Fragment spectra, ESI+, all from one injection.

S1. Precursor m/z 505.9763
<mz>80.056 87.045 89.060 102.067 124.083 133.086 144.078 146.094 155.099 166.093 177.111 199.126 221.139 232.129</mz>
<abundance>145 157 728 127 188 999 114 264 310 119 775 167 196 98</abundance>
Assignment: Low-mass fragments fit 133.086 C6H13O3+, 89.060 C4H9O2+, 87.045 C4H7O2+. Commonly read as 133.086 (polyethylene glycol unit), 89.060 (polyethylene glycol unit), though other structures fit. tR 3.8 min.

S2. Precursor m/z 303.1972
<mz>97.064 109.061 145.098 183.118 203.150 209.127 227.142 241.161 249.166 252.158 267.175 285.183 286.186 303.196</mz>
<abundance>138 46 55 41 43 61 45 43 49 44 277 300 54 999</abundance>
<ann>"C6H9O+" "" "" "" "" "" "C16H19O+" "" "" "" "C19H23O+" "C19H25O2+" "" "C19H27O3+ precursor"</ann>
Assignment: Ion formula C19H27O3+; adduct and structure open. A better scan would help confirm this. Confidence 0.97. tR 3.8 min.
Candidates for C19H26O3 [M+H]+, with the chance of each: formestane, CC12CCC3C(CCC4=C(O)C(=O)CCC43C)C1CCC2=O, p=23%; 4-Androsten-11beta-ol-3,17-dione, CC12CC(O)C3C(CCC4=CC(=O)CCC43C)C1CCC2=O, p=13%; CC12CCC3C(CC=C4CC(O)CC(=O)C43C)C1CCC2=O, p=7%; other, p=57%

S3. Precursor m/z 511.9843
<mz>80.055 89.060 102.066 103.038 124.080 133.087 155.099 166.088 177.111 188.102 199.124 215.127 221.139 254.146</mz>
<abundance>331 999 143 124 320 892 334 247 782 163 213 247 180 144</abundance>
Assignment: Low-mass fragments fit 103.038 C4H7O3+, 89.060 C4H9O2+. Commonly read as 89.060 (polyethylene glycol unit), though other structures fit. tR 3.8 min.

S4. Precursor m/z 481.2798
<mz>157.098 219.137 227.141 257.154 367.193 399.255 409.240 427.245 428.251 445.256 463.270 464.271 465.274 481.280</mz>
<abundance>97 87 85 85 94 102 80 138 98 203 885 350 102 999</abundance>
<ann>"" "C14H19O2+" "" "C17H21O2+" "" "" "" "C26H35O5+" "" "C26H37O6+" "C26H39O7+" "" "" "C26H41O8+ precursor"</ann>
Assignment: Best ion formula, uncertain: C26H41O8+. This ion alone may not settle the call. Confidence 0.80. tR 3.9 min.

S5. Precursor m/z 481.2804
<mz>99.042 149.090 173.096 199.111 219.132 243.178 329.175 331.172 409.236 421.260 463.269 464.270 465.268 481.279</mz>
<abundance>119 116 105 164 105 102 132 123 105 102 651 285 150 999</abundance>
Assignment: Precursor loses H2O to 463.269, C2H4O2 to 421.260. tR 3.9 min.

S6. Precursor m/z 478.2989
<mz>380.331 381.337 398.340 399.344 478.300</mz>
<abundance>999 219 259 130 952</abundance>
<ann>"C27H42N+" "" "C27H44NO+" "" "C27H44NO4S+ precursor"</ann>
Assignment: Best ion formula, uncertain: C27H44NO4S+. Class: Steroids and steroid derivatives. Confidence 0.63. tR 3.9 min.

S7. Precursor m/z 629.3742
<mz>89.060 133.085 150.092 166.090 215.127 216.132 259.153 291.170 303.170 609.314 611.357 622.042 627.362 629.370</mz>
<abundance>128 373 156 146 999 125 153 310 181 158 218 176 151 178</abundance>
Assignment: Best ion formula, uncertain: C29H57O14+. A better scan would help confirm this. tR 4.0 min.

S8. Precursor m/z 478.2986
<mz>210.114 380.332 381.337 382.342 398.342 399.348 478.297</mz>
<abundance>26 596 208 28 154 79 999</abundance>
<ann>"" "C27H42N+" "" "" "C27H44NO+" "" "C27H44NO4S+ precursor"</ann>
Assignment: Best ion formula, uncertain: C27H44NO4S+. Class: Steroids and steroid derivatives. Confidence 0.63. tR 4.0 min.

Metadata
Sample origin: Homo sapiens
Mass spectrometer: maXis impact HD
Study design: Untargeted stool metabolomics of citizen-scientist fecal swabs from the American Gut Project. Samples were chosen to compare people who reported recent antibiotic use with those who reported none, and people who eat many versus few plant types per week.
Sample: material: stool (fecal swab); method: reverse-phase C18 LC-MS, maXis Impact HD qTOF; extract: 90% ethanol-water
Dataset: American Gut Phase 1 - Metabolomics
Tags: human, stool, fecal, metabolome
